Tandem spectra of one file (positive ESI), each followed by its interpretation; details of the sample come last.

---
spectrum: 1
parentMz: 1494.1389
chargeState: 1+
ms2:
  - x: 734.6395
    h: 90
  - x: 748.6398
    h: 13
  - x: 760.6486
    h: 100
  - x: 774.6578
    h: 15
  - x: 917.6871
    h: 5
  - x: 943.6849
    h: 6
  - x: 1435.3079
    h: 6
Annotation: Ion formula probably C80H164N2NaO16P2+. Another ion of the same compound would help confirm this. Some main peaks are unassigned, so the spectrum may be mixed. Observed at 54.0 min.

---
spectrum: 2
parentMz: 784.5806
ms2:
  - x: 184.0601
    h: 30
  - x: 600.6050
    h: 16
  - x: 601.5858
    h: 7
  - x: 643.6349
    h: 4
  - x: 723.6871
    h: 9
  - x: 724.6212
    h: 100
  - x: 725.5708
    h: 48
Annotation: Ion formula probably C44H83NO8P+. A better scan would help confirm this. Some main peaks are unassigned, so the spectrum may be mixed. Observed at 54.6 min.

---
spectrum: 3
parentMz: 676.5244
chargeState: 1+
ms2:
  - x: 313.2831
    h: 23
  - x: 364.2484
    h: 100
    ion: "C21H34NO4+"
  - x: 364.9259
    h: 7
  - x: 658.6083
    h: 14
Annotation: Probably PE O-32:1, C37H74NO7P, as [M+H]+. A better scan would help confirm this. Estimated probability 0.89. Observed at 55.4 min.

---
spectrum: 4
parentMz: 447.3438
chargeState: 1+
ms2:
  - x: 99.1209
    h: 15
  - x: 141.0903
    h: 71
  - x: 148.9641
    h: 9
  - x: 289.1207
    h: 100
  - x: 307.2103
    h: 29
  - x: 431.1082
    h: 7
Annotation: Ion formula probably C28H47O4+. Some main peaks are unassigned, so the spectrum may be mixed. Observed at 53.8 min.

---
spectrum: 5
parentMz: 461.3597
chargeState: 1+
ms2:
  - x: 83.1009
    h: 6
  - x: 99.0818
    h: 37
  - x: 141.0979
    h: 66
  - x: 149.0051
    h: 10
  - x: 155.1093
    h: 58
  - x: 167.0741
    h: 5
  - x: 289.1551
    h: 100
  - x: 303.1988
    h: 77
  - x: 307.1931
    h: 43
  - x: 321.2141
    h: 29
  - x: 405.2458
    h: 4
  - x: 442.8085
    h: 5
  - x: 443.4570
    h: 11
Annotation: Ion formula probably C29H49O4+. A better scan would help confirm this. Some main peaks are unassigned, so the spectrum may be mixed. Observed at 55.0 min.

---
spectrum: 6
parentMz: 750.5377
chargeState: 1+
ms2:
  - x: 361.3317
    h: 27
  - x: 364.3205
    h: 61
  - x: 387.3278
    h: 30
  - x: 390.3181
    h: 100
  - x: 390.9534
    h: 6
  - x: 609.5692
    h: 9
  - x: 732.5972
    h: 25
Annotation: Ion formula probably C43H77NO7P+. Observed at 53.3 min.

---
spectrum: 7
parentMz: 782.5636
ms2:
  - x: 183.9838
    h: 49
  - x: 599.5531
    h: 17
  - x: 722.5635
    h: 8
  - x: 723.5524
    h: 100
    ion: "C42H78NO6P+•"
  - x: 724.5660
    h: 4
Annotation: Probably PC 36:4, C44H80NO8P, as [M+H]+. A better scan would help confirm this. Estimated probability 0.74. Observed at 53.2 min.

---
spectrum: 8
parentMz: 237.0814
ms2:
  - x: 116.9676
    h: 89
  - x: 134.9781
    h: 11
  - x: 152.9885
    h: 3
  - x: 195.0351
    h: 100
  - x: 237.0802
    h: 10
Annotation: Likely calcium adduct ion: CaC8H21O3S+. Estimated probability 0.93. Observed at 54.7 min.

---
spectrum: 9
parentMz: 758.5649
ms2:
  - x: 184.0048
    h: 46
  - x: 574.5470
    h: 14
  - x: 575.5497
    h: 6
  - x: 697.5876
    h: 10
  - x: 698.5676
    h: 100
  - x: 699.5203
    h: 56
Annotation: Ion formula probably C42H81NO8P+. A better scan would help confirm this. Observed at 53.4 min.

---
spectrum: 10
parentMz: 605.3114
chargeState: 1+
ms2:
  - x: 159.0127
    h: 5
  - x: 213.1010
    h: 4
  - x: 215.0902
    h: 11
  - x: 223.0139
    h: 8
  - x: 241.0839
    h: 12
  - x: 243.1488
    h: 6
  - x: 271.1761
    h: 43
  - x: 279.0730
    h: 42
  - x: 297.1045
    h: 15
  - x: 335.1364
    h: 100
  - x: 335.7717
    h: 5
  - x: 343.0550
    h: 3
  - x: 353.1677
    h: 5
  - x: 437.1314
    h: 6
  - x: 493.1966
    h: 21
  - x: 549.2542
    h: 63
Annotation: Ion formula C33H51O6P2+; adduct and structure open. A better scan would help confirm this. Some main peaks are unassigned, so the spectrum may be mixed. Observed at 53.8 min.

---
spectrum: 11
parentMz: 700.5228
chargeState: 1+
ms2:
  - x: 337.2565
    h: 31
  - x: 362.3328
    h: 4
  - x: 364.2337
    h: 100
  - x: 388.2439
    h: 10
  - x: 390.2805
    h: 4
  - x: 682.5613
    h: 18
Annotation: Ion formula C39H75NO7P+; adduct and structure open. A better scan would help confirm this. Observed at 54.0 min.

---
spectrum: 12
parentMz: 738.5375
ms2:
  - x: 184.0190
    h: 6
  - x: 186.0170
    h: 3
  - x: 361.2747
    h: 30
    ion: "C26H35N+•"
  - x: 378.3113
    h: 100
    ion: "C20H45NO3P+"
  - x: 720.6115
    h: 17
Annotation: C42H77NO7P+; most likely C42H76NO7P as [M+H]+. No structure assigned. Likely class: Glycerophospholipids. A better scan would help confirm this. Estimated probability 0.82. Observed at 54.5 min.

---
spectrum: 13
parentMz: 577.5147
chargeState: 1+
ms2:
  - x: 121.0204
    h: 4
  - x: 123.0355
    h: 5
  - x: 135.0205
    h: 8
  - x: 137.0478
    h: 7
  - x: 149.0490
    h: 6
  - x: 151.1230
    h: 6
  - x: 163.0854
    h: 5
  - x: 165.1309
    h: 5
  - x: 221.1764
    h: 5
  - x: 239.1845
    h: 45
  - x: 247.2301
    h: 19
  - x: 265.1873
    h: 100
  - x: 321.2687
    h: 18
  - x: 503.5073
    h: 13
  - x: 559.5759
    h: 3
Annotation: Ion formula probably C37H69O4+. A better scan would help confirm this. Some main peaks are unassigned, so the spectrum may be mixed. Observed at 53.7 min.

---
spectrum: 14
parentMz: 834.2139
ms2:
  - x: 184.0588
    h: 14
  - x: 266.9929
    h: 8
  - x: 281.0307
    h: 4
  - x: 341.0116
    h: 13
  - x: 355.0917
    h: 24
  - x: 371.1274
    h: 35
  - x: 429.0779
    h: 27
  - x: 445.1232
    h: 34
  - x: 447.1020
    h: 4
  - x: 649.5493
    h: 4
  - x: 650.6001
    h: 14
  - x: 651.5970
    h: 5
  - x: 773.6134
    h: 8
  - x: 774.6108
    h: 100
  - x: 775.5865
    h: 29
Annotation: Likely siloxane background ion. A better scan would help confirm this. Estimated probability 0.93. Observed at 54.9 min.

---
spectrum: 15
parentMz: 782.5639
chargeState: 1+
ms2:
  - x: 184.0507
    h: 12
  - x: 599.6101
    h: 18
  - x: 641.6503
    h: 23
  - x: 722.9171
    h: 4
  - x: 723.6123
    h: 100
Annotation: Ion formula C42H82NNaO8P+; adduct and structure open. A better scan would help confirm this. Some main peaks are unassigned, so the spectrum may be mixed. Observed at 55.3 min.

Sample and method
Sample origin: Mus musculus
Mass spectrometer: LTQ Orbitrap Velos Pro
Material: lung
Time: 7 days
Treatment: mock inoculation (PBS)
Method: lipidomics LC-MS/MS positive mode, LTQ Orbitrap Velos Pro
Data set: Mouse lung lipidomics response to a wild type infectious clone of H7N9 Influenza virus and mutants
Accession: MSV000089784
